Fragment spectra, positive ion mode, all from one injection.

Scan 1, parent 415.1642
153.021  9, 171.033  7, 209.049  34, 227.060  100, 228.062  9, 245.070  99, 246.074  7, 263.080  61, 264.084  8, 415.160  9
Ranked ion formulas (unconfirmed): C17H27N4O6S+, score 0.10. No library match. RT 273 s.

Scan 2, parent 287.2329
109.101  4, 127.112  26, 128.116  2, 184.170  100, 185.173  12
[M+H]+ of C15H30N2O3, probably carboxymethyl-dimethyl-[3-(octanoylamino)propyl]azanium, CCCCCCCC(=O)NCCC[N+](C)(C)CC(=O)[O-]. RT 281 s.
Possible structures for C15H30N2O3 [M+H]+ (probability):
  carboxymethyl-dimethyl-[3-(octanoylamino)propyl]azanium, CCCCCCCC(=O)NCCC[N+](C)(C)CC(=O)[O-] 0.82
  not listed 0.18

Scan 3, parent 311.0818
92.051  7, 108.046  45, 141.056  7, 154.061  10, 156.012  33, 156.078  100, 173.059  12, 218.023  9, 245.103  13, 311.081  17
Assigned ions: 245.103 C12H13N4O2+, 156.078 C6H10N3O2+, 156.012 C6H6NO2S+, 108.046 C6H6NO+. [M+H]+ of C12H14N4O4S, probably Sulfadimethoxine, COc1cc(NS(=O)(=O)c2ccc(N)cc2)nc(OC)n1. RT 298 s.
Possible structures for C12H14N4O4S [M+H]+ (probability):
  Sulfadimethoxine, COc1cc(NS(=O)(=O)c2ccc(N)cc2)nc(OC)n1 0.78
  sulphamoprine, COc1cc(OC)nc(NS(=O)(=O)c2ccc(N)cc2)n1 0.09
  Sulfadoxine, COc1ncnc(NS(=O)(=O)c2ccc(N)cc2)c1OC 0.05
  not listed 0.08

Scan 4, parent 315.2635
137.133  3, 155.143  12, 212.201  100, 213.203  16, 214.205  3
Tentatively 2-[3-(decanoylamino)propyl-dimethylazaniumyl]acetate, CCCCCCCCCC(=O)NCCC[N+](C)(C)CC(=O)[O-] (C17H34N2O3, [M+H]+). RT 337 s.
Possible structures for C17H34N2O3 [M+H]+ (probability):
  2-[3-(decanoylamino)propyl-dimethylazaniumyl]acetate, CCCCCCCCCC(=O)NCCC[N+](C)(C)CC(=O)[O-] 0.54
  not listed 0.46

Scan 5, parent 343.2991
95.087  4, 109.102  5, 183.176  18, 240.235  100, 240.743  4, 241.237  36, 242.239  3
Best ion formula, uncertain: C19H39N2O3+. This ion alone may not settle the call. Some main peaks are unassigned, so the spectrum may be mixed. RT 383 s.

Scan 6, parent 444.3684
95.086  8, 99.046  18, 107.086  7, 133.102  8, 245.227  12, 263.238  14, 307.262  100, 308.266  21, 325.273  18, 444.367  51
Fragments with one fitting formula: 95.086 C7H11+. No confident formula. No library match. RT 422 s.

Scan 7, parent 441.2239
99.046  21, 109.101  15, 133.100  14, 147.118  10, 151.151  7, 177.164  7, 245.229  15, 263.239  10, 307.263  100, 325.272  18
Ranked ion formulas (unconfirmed): C22H37N2O3S2+, score 0.12. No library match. RT 423 s.

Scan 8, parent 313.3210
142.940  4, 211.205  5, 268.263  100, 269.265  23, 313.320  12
Mass differences fit C2H7N to 268.263. Fragments: 268.263 C17H34NO+, 211.205 C14H27O+. Likely N-[3-(dimethylamino)propyl]tetradecanamide, CCCCCCCCCCCCCC(=O)NCCCN(C)C or a close isomer (C19H40N2O, [M+H]+). RT 437 s.
Possible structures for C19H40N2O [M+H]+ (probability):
  N-[3-(dimethylamino)propyl]tetradecanamide, CCCCCCCCCCCCCC(=O)NCCCN(C)C 0.81
  not listed 0.19

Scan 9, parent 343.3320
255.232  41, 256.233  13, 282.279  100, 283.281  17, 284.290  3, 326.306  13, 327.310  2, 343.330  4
Mass differences fit NH3 to 326.306. Ion C20H43N2O2+, likely [M+H]+ of C20H42N2O2; structure open. RT 465 s.
Possible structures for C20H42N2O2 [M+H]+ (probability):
  N-[2-(2-hydroxyethylamino)ethyl]hexadecanamide, CCCCCCCCCCCCCCCC(=O)NCCNCCO 0.30
  CCCCCCCCCCCCCCCC(=O)N(CCN)CCO (in silico) 0.09
  not listed 0.61

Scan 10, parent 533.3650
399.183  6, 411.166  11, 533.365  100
Ion formula C26H54NaO9+; adduct and structure open. This ion alone may not settle the call. RT 474 s.

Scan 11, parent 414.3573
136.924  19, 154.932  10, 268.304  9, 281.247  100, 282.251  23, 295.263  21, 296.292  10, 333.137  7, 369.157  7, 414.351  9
Best ion formula, uncertain: C24H48NO4+. RT 491 s.
Possible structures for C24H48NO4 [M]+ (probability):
  2-(3-acetyloxyheptadecanoyloxy)ethyl-trimethylazanium, CCCCCCCCCCCCCCC(CC(=O)OCC[N+](C)(C)C)OC(C)=O 0.13
  CCCCCCCCCCCCCC(CC(=O)OCC[N+](C)(C)C)OC(=O)CC 0.05
  not listed 0.82

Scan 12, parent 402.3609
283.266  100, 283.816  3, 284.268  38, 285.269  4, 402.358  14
Best ion formula, uncertain: C23H48NO4+. RT 494 s.
Possible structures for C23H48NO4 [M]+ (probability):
  2-hexadecanoyloxyethyl-bis(2-hydroxyethyl)-methylazanium, CCCCCCCCCCCCCCCC(=O)OCC[N+](C)(CCO)CCO 0.47
  not listed 0.53

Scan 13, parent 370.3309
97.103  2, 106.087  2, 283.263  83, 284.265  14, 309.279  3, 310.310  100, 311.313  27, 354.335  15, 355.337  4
Mass differences fit C2H4O2 to 310.310. Ion C22H44NO3+, likely [M+H]+ of C22H43NO3; structure open. RT 504 s.
Possible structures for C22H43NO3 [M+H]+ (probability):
  2-(octadecanoylamino)ethyl acetate, CCCCCCCCCCCCCCCCCC(=O)NCCOC(C)=O 0.07
  not listed 0.93

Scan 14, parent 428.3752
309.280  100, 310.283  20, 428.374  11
[M]+ of C25H50NO4; a weak lead is CCCCCCCCC=CCCCCCCCC(=O)OCC[N+](C)(CCO)CCO or something close to it. RT 505 s.
Possible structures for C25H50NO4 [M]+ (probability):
  CCCCCCCCC=CCCCCCCCC(=O)OCC[N+](C)(CCO)CCO 0.59
  not listed 0.41

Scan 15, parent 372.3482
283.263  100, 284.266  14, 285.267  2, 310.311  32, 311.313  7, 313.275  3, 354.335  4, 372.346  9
Main product ions: 310.311 C20H40NO+, 283.263 C18H35O2+. Ion C22H46NO3+, likely [M+H]+ of C22H45NO3; structure open. RT 505 s.
Possible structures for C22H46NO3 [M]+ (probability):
  2-hexadecanoyloxyethyl-(2-hydroxyethyl)-dimethylazanium, CCCCCCCCCCCCCCCC(=O)OCC[N+](C)(C)CCO 0.11
  not listed 0.89

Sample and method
Species named by the depositors: Homo sapiens
Instrument: maXis
Preparation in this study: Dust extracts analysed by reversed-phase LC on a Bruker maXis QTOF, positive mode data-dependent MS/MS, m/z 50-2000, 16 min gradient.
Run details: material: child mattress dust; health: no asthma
Dataset: Mattress Dust
Accession: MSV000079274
